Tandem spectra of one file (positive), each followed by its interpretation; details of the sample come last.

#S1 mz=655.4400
strong (>30%): 86.0964 [C5H12N+] 183.1494 [C10H19N2O+] 211.1443 [C11H19N2O2+] 215.1392 [C10H19N2O3+] 265.0862 [C17H13O3+] 328.2231 [C16H30N3O4+]
medium (5-30%): 84.0809 [C5H10N+] 98.0965 [C6H12N+] 116.0708 [C5H10NO2+] 155.1178 [C8H15N2O+] 213.1235 [C10H17N2O3+] 227.1396 [C11H19N2O3+] 279.1329 462.2377 493.2777 [C27H41O8+] 517.2811 535.2911 619.3090
Result: Best ion formula, uncertain: C32H59N6O8+. This ion alone may not settle the call. Elutes at 122 s.

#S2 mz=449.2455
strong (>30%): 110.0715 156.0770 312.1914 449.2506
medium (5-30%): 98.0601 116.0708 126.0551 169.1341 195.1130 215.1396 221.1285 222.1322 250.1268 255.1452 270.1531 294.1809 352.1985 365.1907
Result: Low-mass fragments fit 169.1341 C9H17N2O+, 116.0708 C5H10NO2+. Elutes at 103 s.

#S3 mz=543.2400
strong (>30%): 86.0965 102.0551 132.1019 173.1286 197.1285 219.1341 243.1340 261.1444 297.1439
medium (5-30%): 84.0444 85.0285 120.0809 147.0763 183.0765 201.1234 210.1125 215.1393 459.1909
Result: Neutral losses: C12H20O10 to 219.1341. Low-mass fragments fit 147.0763 C5H11N2O3+, 120.0809 C8H10N+, 102.0551 C4H8NO2+, 86.0965 C5H12N+, 85.0285 C4H5O2+, 84.0444 C4H6NO+. Ranked ion formulas (unconfirmed): C21H39N2O14+ (score 0.16, explains 96%). Elutes at 81 s.

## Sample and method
Sample origin: Zea mays, Bacillus subtilis
Acquired on: Q-Exactive
Preparation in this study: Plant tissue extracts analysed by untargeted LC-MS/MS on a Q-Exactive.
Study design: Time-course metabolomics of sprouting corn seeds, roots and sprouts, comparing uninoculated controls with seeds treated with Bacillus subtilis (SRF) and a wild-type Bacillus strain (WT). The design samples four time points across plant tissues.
This injection: time: time point T3; material: seed
Dataset: Corn Time Laps II
